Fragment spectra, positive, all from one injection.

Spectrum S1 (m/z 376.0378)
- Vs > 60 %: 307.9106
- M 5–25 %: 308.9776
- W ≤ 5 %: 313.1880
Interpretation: Tentative composition C15H17Cl3N3O2+. This scan alone may not settle the call. Some main peaks are unassigned, so the spectrum may be mixed. Eluted at 983 s. CE 35.

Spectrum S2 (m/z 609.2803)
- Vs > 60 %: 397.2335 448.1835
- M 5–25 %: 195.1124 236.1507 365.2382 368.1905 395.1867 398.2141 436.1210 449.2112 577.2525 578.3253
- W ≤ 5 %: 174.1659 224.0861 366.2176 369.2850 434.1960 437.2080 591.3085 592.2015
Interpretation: Tentatively Methoserpidine, COC(=O)C1C2CC3c4[nH]c5ccc(OC)cc5c4CCN3CC2CC(OC(=O)c2cc(OC)c(OC)c(OC)c2)C1OC or a related isomer (C33H40N2O9, [M+H]+). This scan alone may not settle the call. Eluted at 983 s. CE 35.
Structure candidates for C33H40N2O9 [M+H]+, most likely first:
  Reserpine, COC(=O)C1C2CC3c4[nH]c5cc(OC)ccc5c4CCN3CC2CC(OC(=O)c2cc(OC)c(OC)c(OC)c2)C1OC, p=30%
  Methoserpidine, COC(=O)C1C2CC3c4[nH]c5ccc(OC)cc5c4CCN3CC2CC(OC(=O)c2cc(OC)c(OC)c(OC)c2)C1OC, p=15%
  COC(=O)C1=C(OC)C(OC(=O)c2cc(OC)c(OC)c(OC)c2)CC2CN3CCC4c5ccc(OC)cc5NC4C3CC12, p=3%
  other, p=52%
Peak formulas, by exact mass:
  m/z 195.1124 C10H15N2O2+
  m/z 236.1507 C10H22NO5+
  m/z 368.1905 C15H30NO9+
  m/z 395.1867 C24H27O5+
  m/z 577.2525 C32H37N2O8+ loss of CH4O

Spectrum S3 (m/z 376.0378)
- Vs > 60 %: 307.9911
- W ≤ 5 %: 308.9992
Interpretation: Tentatively Prochloraz, CCCN(CCOc1c(Cl)cc(Cl)cc1Cl)C(=O)n1ccnc1 (C15H16Cl3N3O2, [M+H]+). This scan alone may not settle the call. Eluted at 984 s. CE 35.
Structure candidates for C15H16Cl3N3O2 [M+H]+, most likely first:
  Prochloraz, CCCN(CCOc1c(Cl)cc(Cl)cc1Cl)C(=O)n1ccnc1, p=69%
  other, p=31%

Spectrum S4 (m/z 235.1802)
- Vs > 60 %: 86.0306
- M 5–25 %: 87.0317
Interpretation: Tentative composition C14H23N2O+. Some main peaks are unassigned, so the spectrum may be mixed. Eluted at 986 s. CE 35.

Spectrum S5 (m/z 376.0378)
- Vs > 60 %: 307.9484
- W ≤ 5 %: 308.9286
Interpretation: Tentative composition C15H17Cl3N3O2+. This scan alone may not settle the call. Some main peaks are unassigned, so the spectrum may be mixed. Eluted at 986 s. CE 35.

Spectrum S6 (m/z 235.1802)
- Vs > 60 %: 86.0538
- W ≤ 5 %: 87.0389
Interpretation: Tentative composition C14H23N2O+. Some main peaks are unassigned, so the spectrum may be mixed. Eluted at 988 s. CE 35.

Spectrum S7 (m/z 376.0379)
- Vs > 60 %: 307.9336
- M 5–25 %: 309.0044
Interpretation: Tentative composition C15H17Cl3N3O2+. This scan alone may not settle the call. Some main peaks are unassigned, so the spectrum may be mixed. Eluted at 988 s. CE 35.

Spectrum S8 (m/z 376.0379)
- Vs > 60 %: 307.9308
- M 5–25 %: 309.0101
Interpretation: Tentative composition C15H17Cl3N3O2+. This scan alone may not settle the call. Some main peaks are unassigned, so the spectrum may be mixed. Eluted at 990 s. CE 35.

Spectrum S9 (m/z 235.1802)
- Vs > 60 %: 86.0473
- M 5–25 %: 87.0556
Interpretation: Tentative composition C14H23N2O+. Eluted at 991 s. CE 35.
Peak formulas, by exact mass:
  m/z 87.0556 C3H7N2O+

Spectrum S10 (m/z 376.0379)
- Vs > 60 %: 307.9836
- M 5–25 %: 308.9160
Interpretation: Tentative composition C15H17Cl3N3O2+. This scan alone may not settle the call. Some main peaks are unassigned, so the spectrum may be mixed. Eluted at 991 s. CE 35.

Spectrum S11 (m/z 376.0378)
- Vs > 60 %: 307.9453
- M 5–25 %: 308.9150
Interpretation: Tentative composition C15H17Cl3N3O2+. This scan alone may not settle the call. Some main peaks are unassigned, so the spectrum may be mixed. Eluted at 993 s. CE 35.

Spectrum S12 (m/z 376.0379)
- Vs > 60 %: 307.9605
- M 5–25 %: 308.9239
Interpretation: Tentative composition C15H17Cl3N3O2+. This scan alone may not settle the call. Some main peaks are unassigned, so the spectrum may be mixed. Eluted at 995 s. CE 35.

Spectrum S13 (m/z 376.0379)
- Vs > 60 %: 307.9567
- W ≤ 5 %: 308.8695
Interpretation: Tentative composition C15H17Cl3N3O2+. This scan alone may not settle the call. Some main peaks are unassigned, so the spectrum may be mixed. Eluted at 997 s. CE 35.

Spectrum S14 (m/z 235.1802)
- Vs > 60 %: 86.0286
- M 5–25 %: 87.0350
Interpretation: Tentative composition C14H23N2O+. Some main peaks are unassigned, so the spectrum may be mixed. Eluted at 1000 s. CE 35.

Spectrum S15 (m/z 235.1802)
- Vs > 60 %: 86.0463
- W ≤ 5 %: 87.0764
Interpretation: Tentative composition C14H23N2O+. Eluted at 1003 s. CE 35.

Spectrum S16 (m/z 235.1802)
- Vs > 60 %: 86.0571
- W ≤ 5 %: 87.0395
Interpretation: Tentative composition C14H23N2O+. Some main peaks are unassigned, so the spectrum may be mixed. Eluted at 1009 s. CE 35.

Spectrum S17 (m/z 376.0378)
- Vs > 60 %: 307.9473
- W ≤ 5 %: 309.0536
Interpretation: Tentative composition C15H17Cl3N3O2+. Some main peaks are unassigned, so the spectrum may be mixed. Eluted at 1015 s. CE 35.

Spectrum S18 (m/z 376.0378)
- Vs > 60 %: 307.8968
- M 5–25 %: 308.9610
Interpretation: Tentative composition C15H17Cl3N3O2+. Some main peaks are unassigned, so the spectrum may be mixed. Eluted at 1018 s. CE 35.

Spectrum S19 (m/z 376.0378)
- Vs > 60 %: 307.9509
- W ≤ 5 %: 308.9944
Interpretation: Tentative composition C15H17Cl3N3O2+. This scan alone may not settle the call. Some main peaks are unassigned, so the spectrum may be mixed. Eluted at 1020 s. CE 35.

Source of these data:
Organism listed for the study: Cucurbita maxima
MS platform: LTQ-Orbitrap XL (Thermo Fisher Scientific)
Sample metadata: isolate: KDRI2022_SE67_CM0001; organism: Cucurbita maxima; treatment: boiled; tissue: fruit
Title: LC-MS analysis of boiled squash
